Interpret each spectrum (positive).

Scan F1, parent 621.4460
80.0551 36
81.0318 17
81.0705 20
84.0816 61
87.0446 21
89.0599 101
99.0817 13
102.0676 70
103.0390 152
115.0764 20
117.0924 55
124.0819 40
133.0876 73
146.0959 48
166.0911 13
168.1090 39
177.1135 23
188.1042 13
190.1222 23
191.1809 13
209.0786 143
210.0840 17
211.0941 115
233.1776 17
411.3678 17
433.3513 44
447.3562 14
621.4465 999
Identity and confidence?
By mass alone: 146.0959 C10H12N+, 103.0390 C4H7O3+, 89.0599 C4H9O2+, 87.0446 C4H7O2+, 84.0816 C5H10N+, 81.0705 C6H9+. Commonly read as 89.0599 (polyethylene glycol unit), 84.0816 (lysine or pipecolate immonium), though other structures fit. RT = 6.7 min

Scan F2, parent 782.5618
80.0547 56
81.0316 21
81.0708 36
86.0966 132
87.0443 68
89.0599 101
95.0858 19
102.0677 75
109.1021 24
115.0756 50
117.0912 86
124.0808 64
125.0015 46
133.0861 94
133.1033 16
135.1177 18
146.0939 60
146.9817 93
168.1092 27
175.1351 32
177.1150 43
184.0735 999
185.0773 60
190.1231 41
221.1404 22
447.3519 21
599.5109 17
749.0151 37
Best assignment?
By mass alone: 133.0861 C6H13O3+, 117.0912 C6H13O2+, 89.0599 C4H9O2+, 87.0443 C4H7O2+, 86.0966 C5H12N+. RT = 6.8 min

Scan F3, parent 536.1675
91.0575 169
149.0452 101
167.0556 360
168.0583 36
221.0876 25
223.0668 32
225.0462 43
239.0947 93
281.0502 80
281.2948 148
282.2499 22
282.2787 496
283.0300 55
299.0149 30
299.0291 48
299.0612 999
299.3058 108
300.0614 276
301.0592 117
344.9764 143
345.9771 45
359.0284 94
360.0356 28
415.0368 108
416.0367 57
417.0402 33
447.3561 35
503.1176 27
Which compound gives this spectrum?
Reads as siloxane background ion. RT = 6.9 min

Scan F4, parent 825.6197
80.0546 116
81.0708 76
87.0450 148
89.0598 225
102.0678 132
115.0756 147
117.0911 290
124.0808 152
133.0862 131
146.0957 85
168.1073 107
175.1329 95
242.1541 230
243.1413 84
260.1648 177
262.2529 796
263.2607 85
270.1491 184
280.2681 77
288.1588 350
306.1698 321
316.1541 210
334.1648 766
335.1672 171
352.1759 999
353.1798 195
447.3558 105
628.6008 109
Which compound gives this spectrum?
By mass alone: 146.0957 C10H12N+, 133.0862 C6H13O3+, 117.0911 C6H13O2+, 115.0756 C6H11O2+, 89.0598 C4H9O2+. Commonly read as 89.0598 (polyethylene glycol unit), though other structures fit. RT = 6.6 min

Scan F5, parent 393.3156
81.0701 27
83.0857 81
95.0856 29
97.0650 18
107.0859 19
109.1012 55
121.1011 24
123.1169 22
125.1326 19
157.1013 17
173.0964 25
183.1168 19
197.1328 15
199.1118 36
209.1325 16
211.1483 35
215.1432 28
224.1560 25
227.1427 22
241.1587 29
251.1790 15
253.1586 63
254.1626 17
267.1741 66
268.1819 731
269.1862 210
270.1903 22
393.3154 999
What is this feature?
Tentative composition C28H41O+. This scan alone may not settle the call. RT = 6.6 min.
Peaks:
  m/z 393.3154 precursor
  m/z 268.1819 C19H24O+•
  m/z 267.1741 C19H23O+ (C9H18 lost)
  m/z 253.1586 C18H21O+ (C10H20 lost)
  m/z 211.1483 C16H19+ (C12H22O lost)
  m/z 199.1118 C14H15O+ (C14H26 lost)
  m/z 109.1012 C8H13+
  m/z 83.0857 C6H11+

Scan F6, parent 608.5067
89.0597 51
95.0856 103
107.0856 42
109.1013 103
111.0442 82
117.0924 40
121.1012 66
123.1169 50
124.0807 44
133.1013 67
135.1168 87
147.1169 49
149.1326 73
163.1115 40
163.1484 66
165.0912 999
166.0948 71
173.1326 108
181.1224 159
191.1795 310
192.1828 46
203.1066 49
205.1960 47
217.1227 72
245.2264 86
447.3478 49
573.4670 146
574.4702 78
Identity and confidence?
Candidate ion formulas, none certain: C40H66NO3+ (score 0.31, explains 92%). Neutral losses: H2O + NH3 to 573.4670. By mass alone: 173.1326 C13H17+, 163.1484 C12H19+, 149.1326 C11H17+, 135.1168 C10H15+, 133.1013 C10H13+, 121.1012 C9H13+, 111.0442 C6H7O2+, 109.1013 C8H13+, 95.0856 C7H11+, 89.0597 C4H9O2+. RT = 7.0 min

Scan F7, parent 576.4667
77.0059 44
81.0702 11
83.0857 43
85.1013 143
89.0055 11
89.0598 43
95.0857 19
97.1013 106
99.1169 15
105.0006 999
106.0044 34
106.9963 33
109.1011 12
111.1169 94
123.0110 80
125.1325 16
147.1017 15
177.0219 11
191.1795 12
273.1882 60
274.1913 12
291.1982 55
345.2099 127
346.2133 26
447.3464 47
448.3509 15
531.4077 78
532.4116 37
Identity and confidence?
Likely formula C32H62O5S ([M+NH4]+, ion C32H66NO5S+). Likely class: Carboxylic acids and derivatives. RT = 6.6 min.
Peaks:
  m/z 531.4077 C30H59O5S+ (C2H7N lost)
  m/z 291.1982 C15H31O3S+
  m/z 273.1882 C15H29O2S+
  m/z 123.0110 C3H7O3S+
  m/z 111.1169 C8H15+
  m/z 105.0006 C3H5O2S+
  m/z 97.1013 C7H13+
  m/z 85.1013 C6H13+
  m/z 83.0857 C6H11+
  m/z 77.0059 C2H5OS+
Structure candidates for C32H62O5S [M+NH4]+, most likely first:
  CCCCCCCCCCCCCCOC(=O)CCS(=O)CCC(=O)OCCCCCCCCCCCC (in silico): 0.19
  none of these: 0.81

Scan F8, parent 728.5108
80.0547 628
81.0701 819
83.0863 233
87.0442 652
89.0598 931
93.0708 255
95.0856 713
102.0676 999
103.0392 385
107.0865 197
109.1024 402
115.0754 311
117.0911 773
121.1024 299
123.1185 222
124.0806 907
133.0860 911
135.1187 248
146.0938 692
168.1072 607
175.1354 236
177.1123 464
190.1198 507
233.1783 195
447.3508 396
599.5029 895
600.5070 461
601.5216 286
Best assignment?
By mass alone: 133.0860 C6H13O3+, 117.0911 C6H13O2+, 115.0754 C6H11O2+, 103.0392 C4H7O3+, 95.0856 C7H11+, 89.0598 C4H9O2+, 87.0442 C4H7O2+, 83.0863 C6H11+, 81.0701 C6H9+. Commonly read as 133.0860 (polyethylene glycol unit), 89.0598 (polyethylene glycol unit), though other structures fit. RT = 6.8 min

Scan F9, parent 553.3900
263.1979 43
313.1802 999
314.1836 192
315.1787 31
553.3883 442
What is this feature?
Likely formula C30H58O5S ([M+Na]+, ion C30H58NaO5S+). RT = 6.7 min.
Peaks:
  m/z 553.3883 precursor
  m/z 313.1802 C15H30NaO3S+
  m/z 263.1979 C15H28NaO2+
Structure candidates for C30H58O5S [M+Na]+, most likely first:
  Didodecyl 3,3'-sulphinylbispropionate, CCCCCCCCCCCCOC(=O)CC[S+]([O-])CCC(=O)OCCCCCCCCCCCC: 0.37
  none of these: 0.63

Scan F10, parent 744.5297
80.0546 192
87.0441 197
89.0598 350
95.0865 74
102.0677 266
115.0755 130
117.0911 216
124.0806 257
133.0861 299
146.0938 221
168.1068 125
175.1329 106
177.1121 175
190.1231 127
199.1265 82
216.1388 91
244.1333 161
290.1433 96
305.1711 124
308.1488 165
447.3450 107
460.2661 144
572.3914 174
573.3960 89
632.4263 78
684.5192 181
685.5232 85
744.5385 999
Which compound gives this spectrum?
By mass alone: 133.0861 C6H13O3+, 117.0911 C6H13O2+, 115.0755 C6H11O2+, 89.0598 C4H9O2+, 87.0441 C4H7O2+. Commonly read as 133.0861 (polyethylene glycol unit), 89.0598 (polyethylene glycol unit), though other structures fit. RT = 6.6 min

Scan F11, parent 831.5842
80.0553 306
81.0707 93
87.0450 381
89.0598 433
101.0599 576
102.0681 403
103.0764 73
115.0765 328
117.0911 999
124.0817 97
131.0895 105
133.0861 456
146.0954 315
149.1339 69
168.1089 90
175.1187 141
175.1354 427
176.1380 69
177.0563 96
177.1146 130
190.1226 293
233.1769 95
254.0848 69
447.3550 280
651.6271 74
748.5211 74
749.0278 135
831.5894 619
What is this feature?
Tentative composition C47H85NaO8P+. Another ion of the same compound would help confirm this. RT = 6.8 min.
Peaks:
  m/z 831.5894 precursor
  m/z 651.6271 C42H83O4+ (C5H2NaO4P lost)
  m/z 117.0911 C6H13O2+
  m/z 103.0764 C5H11O2+
  m/z 101.0599 C5H9O2+
  m/z 87.0450 C4H7O2+
  m/z 81.0707 C6H9+

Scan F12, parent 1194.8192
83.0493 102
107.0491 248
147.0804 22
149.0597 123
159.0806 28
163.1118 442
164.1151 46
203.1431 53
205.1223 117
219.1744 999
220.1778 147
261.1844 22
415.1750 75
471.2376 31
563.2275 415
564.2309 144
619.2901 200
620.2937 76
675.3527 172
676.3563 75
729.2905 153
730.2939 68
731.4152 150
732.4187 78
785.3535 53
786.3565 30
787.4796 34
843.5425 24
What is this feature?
[M+NH4]+ of C73H108O12, probably Antioxidant 1010, CC(C)(C)c1cc(CCC(=O)OCC(COC(=O)CCc2cc(C(C)(C)C)c(O)c(C(C)(C)C)c2)(COC(=O)CCc2cc(C(C)(C)C)c(O)c(C(C)(C)C)c2)COC(=O)CCc2cc(C(C)(C)C)c(O)c(C(C)(C)C)c2)cc(C(C)(C)C)c1O. RT = 6.8 min.
Peaks:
  m/z 785.3535 C45H53O12+
  m/z 731.4152 C44H59O9+
  m/z 729.2905 C41H45O12+
  m/z 675.3527 C40H51O9+
  m/z 415.1750 C23H27O7+
  m/z 219.1744 C15H23O+ from *Cc1cc(C(C)(C)C)c(O)c(C(C)(C)C)c1
  m/z 205.1223 C13H17O2+
  m/z 203.1431 C14H19O+
  m/z 163.1118 C11H15O+
  m/z 149.0597 C9H9O2+
  m/z 107.0491 C7H7O+ hydroxybenzyl
  m/z 83.0493 C5H7O+
Structure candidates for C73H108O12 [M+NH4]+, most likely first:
  Antioxidant 1010, CC(C)(C)c1cc(CCC(=O)OCC(COC(=O)CCc2cc(C(C)(C)C)c(O)c(C(C)(C)C)c2)(COC(=O)CCc2cc(C(C)(C)C)c(O)c(C(C)(C)C)c2)COC(=O)CCc2cc(C(C)(C)C)c(O)c(C(C)(C)C)c2)cc(C(C)(C)C)c1O: 0.84
  none of these: 0.16

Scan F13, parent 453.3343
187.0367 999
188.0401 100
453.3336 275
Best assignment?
Likely formula C28H46O3 ([M+Na]+, ion C28H46NaO3+). Another ion of the same compound would help confirm this. RT = 6.6 min.
Peaks:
  m/z 453.3336 precursor
  m/z 187.0367 C9H8NaO3+

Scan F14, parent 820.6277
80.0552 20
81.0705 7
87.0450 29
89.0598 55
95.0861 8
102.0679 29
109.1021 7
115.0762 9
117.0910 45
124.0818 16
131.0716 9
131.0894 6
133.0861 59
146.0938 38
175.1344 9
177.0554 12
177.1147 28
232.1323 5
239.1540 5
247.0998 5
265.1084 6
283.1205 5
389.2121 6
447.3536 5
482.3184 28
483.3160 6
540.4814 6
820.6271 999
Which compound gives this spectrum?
Likely the lipid HexCer 40:2;O3 (C46H87NO9, [M+Na]+). Another ion of the same compound would help confirm this. RT = 6.5 min.
Peaks:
  m/z 820.6271 precursor
  m/z 265.1084 C14H17O5+
  m/z 232.1323 C14H18NO2+
  m/z 177.0554 C10H9O3+
  m/z 146.0938 C8H13NNa+
  m/z 117.0910 C6H13O2+
  m/z 115.0762 C6H11O2+
  m/z 109.1021 C8H13+
  m/z 95.0861 C7H11+
  m/z 87.0450 C4H7O2+
  m/z 81.0705 C6H9+

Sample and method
Sample origin: Zea mays with Bacillus subtilis
Acquired on: Q-Exactive
Preparation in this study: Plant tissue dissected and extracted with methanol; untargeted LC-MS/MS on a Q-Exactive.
Extract: methanol
Treatment: Bacillus subtilis inoculation
Material: corn plant tissue
Title: Corn-Bacillus Interaction V
